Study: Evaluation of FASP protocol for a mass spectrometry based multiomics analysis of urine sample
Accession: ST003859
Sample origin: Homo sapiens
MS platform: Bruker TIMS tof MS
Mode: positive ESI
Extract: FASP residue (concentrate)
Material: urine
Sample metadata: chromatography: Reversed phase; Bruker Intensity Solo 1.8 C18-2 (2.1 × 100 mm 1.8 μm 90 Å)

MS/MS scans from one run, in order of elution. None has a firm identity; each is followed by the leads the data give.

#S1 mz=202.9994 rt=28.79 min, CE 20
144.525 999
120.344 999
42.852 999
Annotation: Likely inorganic or metal-containing ion. This scan alone may not settle the call.

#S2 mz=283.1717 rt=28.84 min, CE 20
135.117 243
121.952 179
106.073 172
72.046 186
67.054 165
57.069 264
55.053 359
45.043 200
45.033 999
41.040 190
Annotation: By mass alone: 67.054 C5H7+, 45.033 C2H5O+.

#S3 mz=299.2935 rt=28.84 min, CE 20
257.945 671
179.003 468
160.907 734
106.922 328
73.029 999 C3H5O2+
57.068 624
45.033 859 C2H5O+
43.054 593 C3H7+
41.038 562 C3H5+
Annotation: Ion formula probably C19H39O2+.
Structure candidates for C19H38O2 [M+H]+, most likely first: FA 19:0, CCCCCCCCCCCCCCCCCCC(=O)O: 0.15; Isopropyl palmitate, CCCCCCCCCCCCCCCC(=O)OC(C)C: 0.04; Methyl stearate, CCCCCCCCCCCCCCCCCC(=O)OC: 0.04; something else: 0.77

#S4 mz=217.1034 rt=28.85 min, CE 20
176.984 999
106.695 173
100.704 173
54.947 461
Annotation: Likely inorganic or metal-containing ion. This scan alone may not settle the call.

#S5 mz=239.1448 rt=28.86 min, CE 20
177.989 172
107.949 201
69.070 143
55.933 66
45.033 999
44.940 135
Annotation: Tentative formulas, best first: C14H23OS+ 0.09. By mass alone: 45.033 C2H5O+.

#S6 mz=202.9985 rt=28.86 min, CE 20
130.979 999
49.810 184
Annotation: Likely inorganic or metal-containing ion. This scan alone may not settle the call.

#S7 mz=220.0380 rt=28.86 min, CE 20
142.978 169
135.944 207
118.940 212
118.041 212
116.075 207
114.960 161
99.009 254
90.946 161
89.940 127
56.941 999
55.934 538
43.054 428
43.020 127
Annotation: Likely inorganic or metal-containing ion.

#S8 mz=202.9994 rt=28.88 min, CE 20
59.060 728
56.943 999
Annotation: Likely inorganic or metal-containing ion. This scan alone may not settle the call.

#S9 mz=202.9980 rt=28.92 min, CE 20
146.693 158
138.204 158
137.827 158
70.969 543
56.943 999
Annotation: Likely inorganic or metal-containing ion. This scan alone may not settle the call.

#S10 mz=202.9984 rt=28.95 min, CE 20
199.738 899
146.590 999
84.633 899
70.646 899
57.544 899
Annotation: Likely inorganic or metal-containing ion. This scan alone may not settle the call.

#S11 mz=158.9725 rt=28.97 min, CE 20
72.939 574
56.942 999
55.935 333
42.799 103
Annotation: Likely inorganic or metal-containing ion. This scan alone may not settle the call.

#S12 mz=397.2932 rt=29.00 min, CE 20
297.890 201
272.168 162
269.031 96
227.126 189
198.910 116
167.103 73
165.091 158 C10H13O2+
121.064 177 C8H9O+
119.082 150
107.051 143
89.059 170
57.070 147 C4H9+
45.034 999 C2H5O+
43.054 424 C3H7+
Annotation: Ion formula probably C23H41O5+.
Structure candidates for C23H40O5 [M+H]+, most likely first: nonoxynol 4, CCCCCCCCCc1ccc(OCCOCCOCCOCCO)cc1: 0.30; something else: 0.70

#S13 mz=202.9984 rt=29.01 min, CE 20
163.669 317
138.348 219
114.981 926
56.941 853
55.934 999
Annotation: Reads as iron adduct ion (FeC6H11O4+). This scan alone may not settle the call.

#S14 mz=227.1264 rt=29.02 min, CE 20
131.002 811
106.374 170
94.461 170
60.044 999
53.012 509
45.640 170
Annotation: Ion formula probably C12H19O4+. This scan alone may not settle the call. Much of the strong signal is not assigned to this ion.

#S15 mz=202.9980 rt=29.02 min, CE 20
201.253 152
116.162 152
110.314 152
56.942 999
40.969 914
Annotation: Likely inorganic or metal-containing ion. This scan alone may not settle the call.

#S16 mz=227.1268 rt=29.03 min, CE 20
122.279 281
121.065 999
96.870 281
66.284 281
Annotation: Ion formula probably C12H19O4+. This scan alone may not settle the call.

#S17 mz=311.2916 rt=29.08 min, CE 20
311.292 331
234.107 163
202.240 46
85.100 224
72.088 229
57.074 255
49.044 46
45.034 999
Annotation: By mass alone: 85.100 C6H13+, 45.034 C2H5O+. The spectrum may be mixed.

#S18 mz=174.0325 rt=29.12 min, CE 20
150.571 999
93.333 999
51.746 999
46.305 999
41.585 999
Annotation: Ion formula probably C5H8N3O2S+. This scan alone may not settle the call. Much of the strong signal is not assigned to this ion.

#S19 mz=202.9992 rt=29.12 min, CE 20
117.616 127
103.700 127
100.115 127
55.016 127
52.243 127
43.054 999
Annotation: Likely inorganic or metal-containing ion. This scan alone may not settle the call.

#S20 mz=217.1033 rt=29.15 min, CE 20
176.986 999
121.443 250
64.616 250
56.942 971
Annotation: Likely inorganic or metal-containing ion. This scan alone may not settle the call.

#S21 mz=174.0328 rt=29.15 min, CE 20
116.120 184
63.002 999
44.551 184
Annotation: Ion formula probably C5H8N3O2S+. This scan alone may not settle the call.
Structure candidates for C5H7N3O2S [M+H]+, most likely first: Tiazotic acid, Cc1nc(SCC(=O)O)n[nH]1: 0.13; something else: 0.87

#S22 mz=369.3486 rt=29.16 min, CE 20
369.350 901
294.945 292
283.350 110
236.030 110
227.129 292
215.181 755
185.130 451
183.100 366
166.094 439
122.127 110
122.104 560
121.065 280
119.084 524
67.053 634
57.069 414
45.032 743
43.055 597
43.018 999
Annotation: Precursor loses C3H2O3 to 283.350. By mass alone: 121.065 C8H9O+, 57.069 C4H9+, 43.055 C3H7+, 43.018 C2H3O+.

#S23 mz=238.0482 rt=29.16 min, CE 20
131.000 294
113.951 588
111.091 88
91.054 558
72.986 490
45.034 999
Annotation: By mass alone: 91.054 C7H7+, 45.034 C2H5O+.

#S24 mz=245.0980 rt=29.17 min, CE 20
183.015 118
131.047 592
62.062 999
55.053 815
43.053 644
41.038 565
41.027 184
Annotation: By mass alone: 43.053 C3H7+, 41.038 C3H5+. The spectrum may be mixed.

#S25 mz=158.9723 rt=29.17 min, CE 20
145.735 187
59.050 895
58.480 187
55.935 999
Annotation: Likely inorganic or metal-containing ion. This scan alone may not settle the call.
